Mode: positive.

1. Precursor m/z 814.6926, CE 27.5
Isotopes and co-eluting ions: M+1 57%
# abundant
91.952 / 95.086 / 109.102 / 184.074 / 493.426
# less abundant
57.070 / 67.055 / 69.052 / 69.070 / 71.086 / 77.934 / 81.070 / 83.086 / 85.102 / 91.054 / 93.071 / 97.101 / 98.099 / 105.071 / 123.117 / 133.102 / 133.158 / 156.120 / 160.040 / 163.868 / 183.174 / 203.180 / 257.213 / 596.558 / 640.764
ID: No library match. No formula scored well. By mass alone: 133.102 C10H13+, 123.117 C9H15+, 109.102 C8H13+, 105.071 C8H9+, 97.101 C7H13+, 95.086 C7H11+, 93.071 C7H9+, 91.054 C7H7+, 85.102 C6H13+, 83.086 C6H11+, 81.070 C6H9+, 71.086 C5H11+, 69.070 C5H9+, 67.055 C5H7+, 57.070 C4H9+. Retention 19.0 min.

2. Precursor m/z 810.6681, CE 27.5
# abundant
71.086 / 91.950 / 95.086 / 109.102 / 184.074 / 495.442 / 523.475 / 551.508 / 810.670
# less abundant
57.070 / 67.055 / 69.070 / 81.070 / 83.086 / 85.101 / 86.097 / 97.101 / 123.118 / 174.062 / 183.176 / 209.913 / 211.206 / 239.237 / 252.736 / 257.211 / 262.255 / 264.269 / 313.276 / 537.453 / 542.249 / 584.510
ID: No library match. No formula scored well. By mass alone: 123.118 C9H15+, 109.102 C8H13+, 97.101 C7H13+, 95.086 C7H11+, 86.097 C5H12N+, 85.101 C6H13+, 83.086 C6H11+, 81.070 C6H9+, 71.086 C5H11+, 69.070 C5H9+, 67.055 C5H7+, 57.070 C4H9+. The spectrum may be mixed. Retention 19.3 min.

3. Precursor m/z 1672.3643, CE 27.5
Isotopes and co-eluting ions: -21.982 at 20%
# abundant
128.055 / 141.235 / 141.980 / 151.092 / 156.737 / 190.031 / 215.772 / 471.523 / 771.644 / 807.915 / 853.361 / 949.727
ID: Tentative composition C106H184NaO12+. This ion alone may not settle the call. Much of the strong signal is not assigned to this ion. Retention 19.5 min.

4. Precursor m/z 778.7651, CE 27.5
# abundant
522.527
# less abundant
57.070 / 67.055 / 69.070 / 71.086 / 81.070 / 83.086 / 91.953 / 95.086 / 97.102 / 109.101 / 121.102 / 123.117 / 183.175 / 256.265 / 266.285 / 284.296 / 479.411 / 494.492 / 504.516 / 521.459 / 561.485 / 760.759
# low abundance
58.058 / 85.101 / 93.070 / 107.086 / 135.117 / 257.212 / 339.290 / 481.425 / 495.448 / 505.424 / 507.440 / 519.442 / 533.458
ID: Tentative composition C50H100NO4+. (p = 0.78) The spectrum may be mixed. Retention 19.4 min.
Peaks:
760.759: C50H98NO3+ loss of H2O
522.527: C34H68NO2+
504.516: C34H66NO+
494.492: C32H64NO2+
481.425: C30H57O4+
339.290: C21H39O3+
284.296: C18H38NO+
266.285: C18H36N+
257.212: C15H29O3+
256.265: C16H34NO+
183.175: C12H23O+
135.117: C10H15+
123.117: C9H15+
121.102: C9H13+
109.101: C8H13+
107.086: C8H11+
97.102: C7H13+
95.086: C7H11+
85.101: C6H13+
83.086: C6H11+
81.070: C6H9+
71.086: C5H11+
69.070: C5H9+
67.055: C5H7+
57.070: C4H9+

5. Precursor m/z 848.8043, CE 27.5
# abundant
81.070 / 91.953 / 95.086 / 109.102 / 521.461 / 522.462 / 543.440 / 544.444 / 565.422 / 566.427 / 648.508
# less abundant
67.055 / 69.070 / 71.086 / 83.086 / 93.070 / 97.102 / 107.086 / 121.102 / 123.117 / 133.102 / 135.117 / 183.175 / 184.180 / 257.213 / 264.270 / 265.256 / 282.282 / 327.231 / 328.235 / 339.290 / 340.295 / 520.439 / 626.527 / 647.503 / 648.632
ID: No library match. No formula scored well. By mass alone: 135.117 C10H15+, 133.102 C10H13+, 123.117 C9H15+, 121.102 C9H13+, 109.102 C8H13+, 107.086 C8H11+, 97.102 C7H13+, 95.086 C7H11+, 93.070 C7H9+, 83.086 C6H11+, 81.070 C6H9+, 71.086 C5H11+, 69.070 C5H9+, 67.055 C5H7+. The spectrum may be mixed. Retention 19.4 min.

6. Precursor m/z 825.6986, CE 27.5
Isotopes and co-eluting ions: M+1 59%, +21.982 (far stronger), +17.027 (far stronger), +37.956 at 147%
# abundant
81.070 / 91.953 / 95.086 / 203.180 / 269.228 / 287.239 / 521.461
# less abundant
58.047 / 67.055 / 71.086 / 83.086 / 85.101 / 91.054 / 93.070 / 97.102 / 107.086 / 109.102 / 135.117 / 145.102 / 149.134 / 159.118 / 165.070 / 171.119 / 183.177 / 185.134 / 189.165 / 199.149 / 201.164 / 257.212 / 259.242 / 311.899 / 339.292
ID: Tentative composition C53H93O6+. Retention 19.4 min.
Peaks:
521.461: C33H61O4+
339.292: C21H39O3+
287.239: C20H31O+
269.228: C20H29+
259.242: C19H31+
257.212: C15H29O3+
203.180: C15H23+
201.164: C15H21+
199.149: C15H19+
189.165: C14H21+
185.134: C14H17+
171.119: C13H15+
165.070: C13H9+
159.118: C12H15+
149.134: C11H17+
145.102: C11H13+
135.117: C10H15+
109.102: C8H13+
107.086: C8H11+
97.102: C7H13+
95.086: C7H11+
93.070: C7H9+
91.054: C7H7+
85.101: C6H13+
83.086: C6H11+
81.070: C6H9+
71.086: C5H11+
67.055: C5H7+

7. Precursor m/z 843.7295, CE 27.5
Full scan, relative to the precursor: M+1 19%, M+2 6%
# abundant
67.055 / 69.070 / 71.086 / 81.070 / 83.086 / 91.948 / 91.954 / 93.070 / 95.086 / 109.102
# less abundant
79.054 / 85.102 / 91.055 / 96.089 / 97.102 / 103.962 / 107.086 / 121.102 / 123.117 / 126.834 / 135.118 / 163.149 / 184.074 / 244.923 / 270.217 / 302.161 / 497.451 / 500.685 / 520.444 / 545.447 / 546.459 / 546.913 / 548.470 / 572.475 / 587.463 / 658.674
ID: Ion formula C53H96NO6+; adduct and structure open. Likely class: Glycerolipids. What was isolated is the M+1 isotope of that ion. (p = 0.94). Retention 19.2 min.

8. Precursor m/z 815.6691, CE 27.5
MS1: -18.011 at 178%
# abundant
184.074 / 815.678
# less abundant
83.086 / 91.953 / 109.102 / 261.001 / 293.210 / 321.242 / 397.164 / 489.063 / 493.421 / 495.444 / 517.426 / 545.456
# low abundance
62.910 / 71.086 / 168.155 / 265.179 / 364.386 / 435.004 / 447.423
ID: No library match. No formula scored well. By mass alone: 109.102 C8H13+, 83.086 C6H11+, 71.086 C5H11+. Retention 19.3 min.

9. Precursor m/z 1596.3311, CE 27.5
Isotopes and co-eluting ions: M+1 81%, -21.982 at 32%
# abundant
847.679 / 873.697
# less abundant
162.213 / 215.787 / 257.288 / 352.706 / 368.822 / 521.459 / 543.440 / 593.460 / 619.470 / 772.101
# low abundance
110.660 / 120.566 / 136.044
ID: Tentative composition C100H180NaO12+. This ion alone may not settle the call. Much of the strong signal is not assigned to this ion. Retention 19.5 min.

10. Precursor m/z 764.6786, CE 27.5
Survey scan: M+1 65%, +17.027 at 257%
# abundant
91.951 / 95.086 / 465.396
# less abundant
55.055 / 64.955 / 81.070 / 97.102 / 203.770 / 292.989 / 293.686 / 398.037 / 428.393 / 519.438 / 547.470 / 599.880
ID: Tentative composition C47H90NO6+. Retention 19.5 min.

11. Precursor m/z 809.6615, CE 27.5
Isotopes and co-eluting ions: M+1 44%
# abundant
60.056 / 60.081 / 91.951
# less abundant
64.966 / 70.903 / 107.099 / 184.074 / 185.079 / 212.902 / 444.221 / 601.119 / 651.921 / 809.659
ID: Tentative composition C50H90NaO6+. This ion alone may not settle the call. Much of the strong signal is not assigned to this ion. Retention 19.5 min.

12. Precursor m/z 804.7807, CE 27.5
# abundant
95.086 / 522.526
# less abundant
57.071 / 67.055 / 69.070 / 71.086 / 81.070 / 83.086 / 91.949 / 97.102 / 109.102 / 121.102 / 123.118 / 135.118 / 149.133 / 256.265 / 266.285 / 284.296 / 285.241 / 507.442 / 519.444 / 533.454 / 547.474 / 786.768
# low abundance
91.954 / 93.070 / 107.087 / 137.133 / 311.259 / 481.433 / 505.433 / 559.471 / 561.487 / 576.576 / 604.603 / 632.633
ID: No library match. No formula scored well. By mass alone: 149.133 C11H17+, 137.133 C10H17+, 135.118 C10H15+, 123.118 C9H15+, 121.102 C9H13+, 109.102 C8H13+, 107.087 C8H11+, 97.102 C7H13+, 95.086 C7H11+, 93.070 C7H9+, 83.086 C6H11+, 81.070 C6H9+, 71.086 C5H11+, 69.070 C5H9+, 67.055 C5H7+, 57.071 C4H9+. The spectrum may be mixed. Retention 19.4 min.

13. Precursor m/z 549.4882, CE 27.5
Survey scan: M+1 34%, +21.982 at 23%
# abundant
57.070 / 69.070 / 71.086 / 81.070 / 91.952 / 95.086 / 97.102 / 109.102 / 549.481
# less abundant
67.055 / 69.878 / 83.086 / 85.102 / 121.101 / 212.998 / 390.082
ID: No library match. No formula scored well. By mass alone: 121.101 C9H13+, 109.102 C8H13+, 97.102 C7H13+, 95.086 C7H11+, 85.102 C6H13+, 83.086 C6H11+, 81.070 C6H9+, 71.086 C5H11+, 69.070 C5H9+, 67.055 C5H7+, 57.070 C4H9+. Retention 19.2 min.

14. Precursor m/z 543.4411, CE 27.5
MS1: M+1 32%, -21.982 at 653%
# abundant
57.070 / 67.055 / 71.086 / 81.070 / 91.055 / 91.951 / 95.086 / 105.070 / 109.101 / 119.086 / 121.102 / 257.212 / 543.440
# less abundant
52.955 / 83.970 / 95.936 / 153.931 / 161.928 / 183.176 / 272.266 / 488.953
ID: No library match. No formula scored well. By mass alone: 121.102 C9H13+, 119.086 C9H11+, 105.070 C8H9+, 95.086 C7H11+, 91.055 C7H7+, 81.070 C6H9+, 71.086 C5H11+, 67.055 C5H7+, 57.070 C4H9+. Often a marker: 91.055 (benzyl or tropylium); isomers are possible. Retention 19.4 min.

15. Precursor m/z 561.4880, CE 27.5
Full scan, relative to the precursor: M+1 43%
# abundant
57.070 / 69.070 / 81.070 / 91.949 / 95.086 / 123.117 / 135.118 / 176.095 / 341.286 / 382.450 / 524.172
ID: Tentative composition C36H65O4+. Retention 19.3 min.
Peaks:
135.118: C10H15+
123.117: C9H15+
95.086: C7H11+
81.070: C6H9+
69.070: C5H9+
57.070: C4H9+

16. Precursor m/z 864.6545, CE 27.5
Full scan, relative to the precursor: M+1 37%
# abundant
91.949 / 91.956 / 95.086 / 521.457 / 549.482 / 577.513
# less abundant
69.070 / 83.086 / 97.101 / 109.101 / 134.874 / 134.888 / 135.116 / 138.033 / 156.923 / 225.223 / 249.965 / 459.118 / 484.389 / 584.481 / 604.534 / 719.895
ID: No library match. No formula scored well. By mass alone: 109.101 C8H13+, 97.101 C7H13+, 95.086 C7H11+, 83.086 C6H11+, 69.070 C5H9+. Retention 19.5 min.

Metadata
Species: Mus musculus
Mass spectrometer: Thermo Q Exactive Orbitrap
Treatment: vehicle
Medium: linoleic acid-enriched diet
Material: blood plasma
Sample: sample source: Plasma; diet: LA; chromatography: Reversed phase; Thermo Acclaim C30 (150 x 2.1mm,3um)
Title: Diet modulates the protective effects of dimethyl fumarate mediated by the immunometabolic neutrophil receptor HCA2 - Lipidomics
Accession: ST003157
